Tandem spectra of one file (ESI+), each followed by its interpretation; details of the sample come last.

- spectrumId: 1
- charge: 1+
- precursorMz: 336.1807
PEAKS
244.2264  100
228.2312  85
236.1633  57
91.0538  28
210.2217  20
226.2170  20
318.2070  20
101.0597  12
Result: Low-mass fragments fit 101.0597 C5H9O2+, 91.0538 C7H7+. Commonly read as 91.0538 (benzyl or tropylium), though other structures fit. Eluted at 5.5 min.

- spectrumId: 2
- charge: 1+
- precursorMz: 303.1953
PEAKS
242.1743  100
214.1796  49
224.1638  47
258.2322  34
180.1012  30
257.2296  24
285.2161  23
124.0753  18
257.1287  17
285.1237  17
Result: Low-mass fragments fit 124.0753 C7H10NO+. Eluted at 5.6 min.

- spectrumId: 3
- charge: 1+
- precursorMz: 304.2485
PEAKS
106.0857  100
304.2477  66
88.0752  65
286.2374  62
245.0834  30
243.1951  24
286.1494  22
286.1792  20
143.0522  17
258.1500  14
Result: Best ion formula, uncertain: C16H34NO4+. This scan alone may not settle the call. Eluted at 5.7 min.
Peak formulas, by exact mass: 304.2477 precursor; 286.2374 C16H32NO3+ (H2O lost); 243.1951 C14H27O3+ (C2H7NO lost); 106.0857 C4H12NO2+ (C12H22O2 lost); 88.0752 C4H10NO+

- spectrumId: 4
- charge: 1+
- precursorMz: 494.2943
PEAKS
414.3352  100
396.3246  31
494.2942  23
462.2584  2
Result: Best ion formula, uncertain: C27H44NO5S+. Eluted at 5.7 min.
Peak formulas, by exact mass: 494.2942 precursor; 414.3352 C27H44NO2+ (SO3 lost); 396.3246 C27H42NO+ (H2O4S lost)

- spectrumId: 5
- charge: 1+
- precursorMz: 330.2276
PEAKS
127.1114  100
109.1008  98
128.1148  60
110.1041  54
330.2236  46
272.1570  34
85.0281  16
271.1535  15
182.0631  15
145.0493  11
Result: Composition C17H32NO5+; not identified further. This scan alone may not settle the call. Eluted at 6.0 min.
Peak formulas, by exact mass: 330.2236 precursor; 271.1535 C14H23O5+ (C3H9N lost); 145.0493 C6H9O4+ (C11H23NO lost); 127.1114 C8H15O+; 109.1008 C8H13+; 85.0281 C4H5O2+

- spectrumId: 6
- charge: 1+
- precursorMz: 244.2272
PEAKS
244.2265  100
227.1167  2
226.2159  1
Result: Composition C14H30NO2+; not identified further. This scan alone may not settle the call. Eluted at 6.0 min.

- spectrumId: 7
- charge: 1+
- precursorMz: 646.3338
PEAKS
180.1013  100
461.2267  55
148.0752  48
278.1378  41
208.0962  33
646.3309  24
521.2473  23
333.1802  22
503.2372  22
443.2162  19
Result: Candidate ion formulas, none certain: C33H48N3O10+, score 0.56. If right, neutral C33H47N3O10, [M+H]+. If C33H48N3O10+: peaks explained: 521.2473 C26H37N2O9+, 503.2372 C26H35N2O8+, 461.2267 C24H33N2O7+, 443.2162 C24H31N2O6+, 333.1802 C18H25N2O4+, 278.1378 C15H20NO4+, 208.0962 C11H14NO3+, 180.1013 C10H14NO2+, 148.0752 C9H10NO+. Eluted at 6.4 min.

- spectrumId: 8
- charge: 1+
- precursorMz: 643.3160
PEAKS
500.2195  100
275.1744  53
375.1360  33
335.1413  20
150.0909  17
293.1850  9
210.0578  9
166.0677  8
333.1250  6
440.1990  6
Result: Ion C33H47N4O7S+, likely [M+H]+ of C33H46N4O7S; structure open. Eluted at 6.7 min.
Peak formulas, by exact mass: 500.2195 C26H34N3O5S+ (C7H13NO2 lost); 440.1990 C24H30N3O3S+; 375.1360 C19H23N2O4S+; 293.1850 C16H25N2O3+; 275.1744 C16H23N2O2+; 210.0578 C10H12NO2S+; 166.0677 C9H12NS+; 150.0909 C9H12NO+

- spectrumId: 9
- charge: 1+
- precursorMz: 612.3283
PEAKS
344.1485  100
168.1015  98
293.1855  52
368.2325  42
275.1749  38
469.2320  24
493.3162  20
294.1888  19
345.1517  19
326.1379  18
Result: Ion C33H46N3O8+, likely [M+H]+ of C33H45N3O8; structure open. Eluted at 6.7 min.
Peak formulas, by exact mass: 493.3162 C31H43NO4+•; 469.2320 C26H33N2O6+ (C7H13NO2 lost); 344.1485 C19H22NO5+; 326.1379 C19H20NO4+; 293.1855 C16H25N2O3+; 275.1749 C16H23N2O2+; 168.1015 C9H14NO2+

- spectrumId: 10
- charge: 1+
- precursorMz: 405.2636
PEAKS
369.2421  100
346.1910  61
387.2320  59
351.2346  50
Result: Best ion formula, uncertain: C24H37O5+. Eluted at 6.7 min.

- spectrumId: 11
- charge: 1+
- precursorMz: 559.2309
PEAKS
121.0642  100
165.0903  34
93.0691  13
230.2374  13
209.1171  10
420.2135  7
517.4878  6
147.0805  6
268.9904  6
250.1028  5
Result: Ion C26H40O11P+, likely [M+H]+ of C26H39O11P; structure open. Eluted at 6.9 min.
Ranked candidates for C26H39O11P [M+H]+: O=P(O)(OCCOCCOCCOCCOc1ccccc1)OCCOCCOCCOc1ccccc1 (in silico) 0.16; something else 0.84
Peak formulas, by exact mass: 209.1171 C12H17O3+; 165.0903 C10H13O2+; 147.0805 C10H11O+; 121.0642 C8H9O+; 93.0691 C7H9+

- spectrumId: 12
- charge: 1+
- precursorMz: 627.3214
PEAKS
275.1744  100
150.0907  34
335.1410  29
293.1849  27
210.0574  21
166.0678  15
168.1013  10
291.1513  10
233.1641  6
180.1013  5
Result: Ion C33H47N4O6S+, likely [M+H]+ of C33H46N4O6S; structure open. Eluted at 6.9 min.
Peak formulas, by exact mass: 293.1849 C16H25N2O3+; 291.1513 C16H23N2OS+; 275.1744 C16H23N2O2+; 233.1641 C14H21N2O+; 210.0574 C10H12NO2S+; 180.1013 C10H14NO2+; 168.1013 C9H14NO2+; 166.0678 C9H12NS+; 150.0907 C9H12NO+

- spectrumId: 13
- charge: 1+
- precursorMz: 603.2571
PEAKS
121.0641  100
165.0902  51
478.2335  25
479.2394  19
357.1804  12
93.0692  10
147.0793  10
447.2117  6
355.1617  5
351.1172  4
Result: Ion C28H44O12P+, likely [M+H]+ of C28H43O12P; structure open. Eluted at 7.0 min.
Ranked candidates for C28H43O12P [M+H]+: O=P(O)(OCCOCCOCCOCCOc1ccccc1)OCCOCCOCCOCCOc1ccccc1 (in silico) 0.19; something else 0.81
Peak formulas, by exact mass: 479.2394 C22H40O9P+ (C6H4O3 lost); 447.2117 C21H36O8P+ (C7H8O4 lost); 357.1804 C18H30O5P+; 165.0902 C10H13O2+; 147.0793 C10H11O+; 121.0641 C8H9O+; 93.0692 C7H9+

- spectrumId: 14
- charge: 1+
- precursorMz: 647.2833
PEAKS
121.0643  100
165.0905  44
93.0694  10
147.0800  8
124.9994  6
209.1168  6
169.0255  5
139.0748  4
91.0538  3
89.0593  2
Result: Best ion formula, uncertain: C30H48O13P+. Eluted at 7.0 min.
Ranked candidates for C30H47O13P [M+H]+: O=P(O)(OCCOCCOCCOCCOCCOc1ccccc1)OCCOCCOCCOCCOc1ccccc1 (in silico) 0.14; something else 0.86
Peak formulas, by exact mass: 209.1168 C12H17O3+; 169.0255 C4H10O5P+; 165.0905 C10H13O2+; 147.0800 C10H11O+; 124.9994 C2H6O4P+; 121.0643 C8H9O+; 93.0694 C7H9+

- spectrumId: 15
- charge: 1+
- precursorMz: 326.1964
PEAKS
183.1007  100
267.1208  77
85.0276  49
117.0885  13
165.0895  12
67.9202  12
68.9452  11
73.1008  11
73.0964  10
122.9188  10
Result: Best ion formula, uncertain: C17H28NO5+. Eluted at 7.1 min.
Peak formulas, by exact mass: 267.1208 C14H19O5+ (C3H9N lost); 183.1007 C10H15O3+ (C7H13NO2 lost); 165.0895 C10H13O2+ (C7H15NO3 lost); 85.0276 C4H5O2+; 73.1008 C5H13+

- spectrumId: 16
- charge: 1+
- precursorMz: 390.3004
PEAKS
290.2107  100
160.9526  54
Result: Ion C24H40NO3+, likely [M+H]+ of C24H39NO3; structure open. Class: Steroids and steroid derivatives. This scan alone may not settle the call. Eluted at 7.2 min.
Peak formulas, by exact mass: 290.2107 C18H28NO2+ (C6H12O lost)

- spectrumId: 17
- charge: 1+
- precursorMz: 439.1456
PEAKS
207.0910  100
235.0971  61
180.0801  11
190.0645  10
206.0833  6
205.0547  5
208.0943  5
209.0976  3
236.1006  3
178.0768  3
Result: Tentatively Losartan carboxylic acid, CCCCc1nc(Cl)c(C(=O)O)n1Cc1ccc(-c2ccccc2-c2nn[nH]n2)cc1 or a related isomer (C22H21ClN6O2, [M+H]+). What was isolated is the M+2 isotope of that ion. Eluted at 7.5 min.

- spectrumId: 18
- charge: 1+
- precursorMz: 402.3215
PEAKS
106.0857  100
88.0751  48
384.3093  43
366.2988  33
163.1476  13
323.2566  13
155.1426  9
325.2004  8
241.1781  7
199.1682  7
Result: Tentatively the lipid FA 18:1;O2 amide of diethanolamine (C22H43NO5, [M+H]+). Eluted at 7.5 min.
Peak formulas, by exact mass: 384.3093 C22H42NO4+ (H2O lost); 366.2988 C22H40NO3+ (2 H2O lost); 323.2566 C20H35O3+ (C2H9NO2 lost); 241.1781 C14H25O3+ (C8H19NO2 lost); 199.1682 C12H23O2+; 163.1476 C12H19+; 155.1426 C10H19O+; 106.0857 C4H12NO2+; 88.0751 C4H10NO+

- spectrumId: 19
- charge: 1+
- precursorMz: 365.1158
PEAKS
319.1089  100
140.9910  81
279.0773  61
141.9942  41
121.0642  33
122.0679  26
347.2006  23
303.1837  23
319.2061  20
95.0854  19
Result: Mass differences fit CH2O2 to 319.1089. Low-mass fragments fit 121.0642 C8H9O+, 95.0854 C7H11+. Eluted at 7.6 min.

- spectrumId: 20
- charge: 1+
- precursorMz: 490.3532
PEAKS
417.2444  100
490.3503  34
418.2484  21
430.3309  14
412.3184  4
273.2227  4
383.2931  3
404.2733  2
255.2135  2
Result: Composition C29H48NO5+; not identified further. This scan alone may not settle the call. Eluted at 7.6 min.

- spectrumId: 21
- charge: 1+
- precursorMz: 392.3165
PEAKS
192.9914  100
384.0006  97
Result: Composition C24H42NO3+; not identified further. This scan alone may not settle the call. Eluted at 7.7 min.

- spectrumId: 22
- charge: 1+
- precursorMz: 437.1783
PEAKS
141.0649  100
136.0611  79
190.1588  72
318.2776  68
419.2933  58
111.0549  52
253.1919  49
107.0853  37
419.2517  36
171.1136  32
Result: Low-mass fragments fit 141.0649 C6H9N2O2+, 136.0611 C5H6N5+, 111.0549 C5H7N2O+, 107.0853 C8H11+. Commonly read as 136.0611 (protonated adenine), though other structures fit. Eluted at 7.9 min.

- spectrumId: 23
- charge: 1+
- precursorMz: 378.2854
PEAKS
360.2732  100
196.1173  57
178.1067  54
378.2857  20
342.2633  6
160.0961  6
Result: Tentatively CCCCCCCCCCCC(=O)N(C)CC(O)C(O)C(O)C(O)CO or a related isomer (C19H39NO6, [M+H]+). Class: Fatty Acyls. Eluted at 8.0 min.
Ranked candidates for C19H39NO6 [M+H]+: CCCCCCCCCCCC(=O)N(C)CC(O)C(O)C(O)C(O)CO 0.41; something else 0.59
Peak formulas, by exact mass: 378.2857 precursor; 360.2732 C19H38NO5+ (H2O lost); 342.2633 C19H36NO4+ (2 H2O lost); 196.1173 C7H18NO5+ (C12H22O lost); 178.1067 C7H16NO4+; 160.0961 C7H14NO3+

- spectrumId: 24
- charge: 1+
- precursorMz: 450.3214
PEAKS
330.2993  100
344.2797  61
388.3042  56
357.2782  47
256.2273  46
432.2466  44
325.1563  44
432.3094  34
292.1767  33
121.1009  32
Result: Composition C26H44NO5+; not identified further. Eluted at 8.0 min.

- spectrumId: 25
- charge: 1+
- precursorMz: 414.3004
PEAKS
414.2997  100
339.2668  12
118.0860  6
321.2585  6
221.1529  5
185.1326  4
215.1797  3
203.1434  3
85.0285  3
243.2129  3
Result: Composition C26H40NO3+; not identified further. Class: Steroids and steroid derivatives. Eluted at 8.0 min.
Ranked candidates for C26H41NO4 [M+H-H2O]+: CC(CCC(=O)NCC(=O)O)C1CCC2C3CC=C4CC(O)CCC4(C)C3CCC12C 0.21; CC(CCC(=O)NCC(=O)O)C1CCC2C3CCC4CC(=O)CCC4(C)C3CCC12C (in silico) 0.03; something else 0.76
Peak formulas, by exact mass: 414.2997 precursor; 339.2668 C24H35O+ (C2H5NO2 lost); 221.1529 C14H21O2+ (C12H19NO lost); 185.1326 C14H17+; 118.0860 C5H12NO2+; 85.0285 C4H5O2+

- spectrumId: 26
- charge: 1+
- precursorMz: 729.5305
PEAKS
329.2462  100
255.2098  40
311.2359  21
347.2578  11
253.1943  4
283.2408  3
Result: Best ion formula, uncertain: C44H73O8+. Eluted at 8.2 min.
Ranked candidates for C22H36O4 [2M+H]+: Bis-nor-chenodeoxycholic-acid, CC(C(=O)O)C1CCC2C3C(O)CC4CC(O)CCC4(C)C3CCC12C 0.15; Dinordeoxycholic acid, CC(C(=O)O)C1CCC2C3CCC4CC(O)CCC4(C)C3CC(O)C12C 0.10; CC1CC2C(C(O)CC3CC(O)CCC32C)C2CCC(C(C)C(=O)O)C12 0.04; something else 0.71
Peak formulas, by exact mass: 329.2462 C22H33O2+; 311.2359 C22H31O+; 255.2098 C19H27+; 253.1943 C19H25+

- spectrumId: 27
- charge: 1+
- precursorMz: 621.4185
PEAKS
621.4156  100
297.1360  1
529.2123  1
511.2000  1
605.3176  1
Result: Composition C30H62NaO11+; not identified further. Another ion of the same compound would help confirm this. Eluted at 8.2 min.

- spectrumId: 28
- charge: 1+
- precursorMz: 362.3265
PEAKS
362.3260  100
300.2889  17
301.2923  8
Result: Composition C20H44NO4+; not identified further. Eluted at 8.4 min.
Ranked candidates for C20H43NO4 [M+H]+: CCCCCCCCCCCCN(CCOCCO)CCOCCO 0.46; something else 0.54
Peak formulas, by exact mass: 362.3260 precursor; 300.2889 C18H38NO2+ (C2H6O2 lost)

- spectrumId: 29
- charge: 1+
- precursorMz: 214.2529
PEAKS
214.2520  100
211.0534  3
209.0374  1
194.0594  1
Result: Best ion formula, uncertain: C14H32N+. Eluted at 8.4 min.

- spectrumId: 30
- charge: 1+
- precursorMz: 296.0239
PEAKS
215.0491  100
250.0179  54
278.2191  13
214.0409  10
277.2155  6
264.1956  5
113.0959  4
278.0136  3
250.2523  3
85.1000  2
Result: Mass differences fit CH2O2 to 250.0179. Candidate ion formulas, none certain: C14H12Cl2NO2+, score 0.95. If right, neutral C14H11Cl2NO2, [M+H]+. If C14H12Cl2NO2+: fragment formulas: 250.0179 C13H10Cl2N+, 214.0409 C13H9ClN+. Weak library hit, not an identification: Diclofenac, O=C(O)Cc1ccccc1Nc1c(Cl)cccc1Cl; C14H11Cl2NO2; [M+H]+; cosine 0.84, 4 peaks. Eluted at 8.6 min.

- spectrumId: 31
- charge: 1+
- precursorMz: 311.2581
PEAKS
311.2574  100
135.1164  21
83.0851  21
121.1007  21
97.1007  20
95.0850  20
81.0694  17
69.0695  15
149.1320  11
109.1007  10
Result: Ion C19H35O3+, likely [M+H-H2O]+ of C19H36O4; structure open. Class: Glycerolipids. Eluted at 8.7 min.
Peak formulas, by exact mass: 311.2574 precursor; 149.1320 C11H17+ (C8H18O3 lost); 135.1164 C10H15+ (C9H20O3 lost); 121.1007 C9H13+ (C10H22O3 lost); 109.1007 C8H13+; 97.1007 C7H13+; 95.0850 C7H11+; 83.0851 C6H11+; 81.0694 C6H9+; 69.0695 C5H9+

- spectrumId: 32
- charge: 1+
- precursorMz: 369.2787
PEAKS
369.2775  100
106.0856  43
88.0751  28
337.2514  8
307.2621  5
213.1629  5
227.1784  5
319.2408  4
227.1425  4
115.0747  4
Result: Best ion formula, uncertain: C25H37O2+. This scan alone may not settle the call. Eluted at 8.8 min.

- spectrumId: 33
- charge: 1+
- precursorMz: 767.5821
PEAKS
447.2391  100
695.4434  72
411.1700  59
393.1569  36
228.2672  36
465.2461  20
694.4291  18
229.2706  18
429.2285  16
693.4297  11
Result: Best ion formula, uncertain: C48H79O7+. Another ion of the same compound would help confirm this. Eluted at 8.9 min.

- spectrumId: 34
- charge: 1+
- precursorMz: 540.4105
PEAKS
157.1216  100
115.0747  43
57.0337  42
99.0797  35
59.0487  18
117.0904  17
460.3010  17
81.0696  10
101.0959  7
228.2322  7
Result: Ion C27H58NO9+, likely [M+NH4]+ of C27H54O9; structure open. Class: Organooxygen compounds. Eluted at 9.1 min.
Ranked candidates for C27H54O9 [M+NH4]+: C=CCOCC(C)OCC(C)OCC(C)OCC(C)OCC(C)OCC(C)OCC(C)OCC(C)O (in silico) 0.19; C=CCOC(C)COC(C)COC(C)COC(C)COC(C)COC(C)COC(C)COC(C)CO (in silico) 0.03; something else 0.78
Peak formulas, by exact mass: 157.1216 C9H17O2+; 117.0904 C6H13O2+; 115.0747 C6H11O2+; 101.0959 C6H13O+; 99.0797 C6H11O+; 81.0696 C6H9+; 59.0487 C3H7O+; 57.0337 C3H5O+

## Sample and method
Source given for the study: environmental samples
Acquired on: LTQ Orbitrap Elite
Method: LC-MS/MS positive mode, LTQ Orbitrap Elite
Setting: river water (Tijuana River)
Latitude and longitude as deposited: 32.55 N, 117.08 W
Site: Tijuana River
Extract: PPL solid-phase extraction
Material: seawater or river water
Project: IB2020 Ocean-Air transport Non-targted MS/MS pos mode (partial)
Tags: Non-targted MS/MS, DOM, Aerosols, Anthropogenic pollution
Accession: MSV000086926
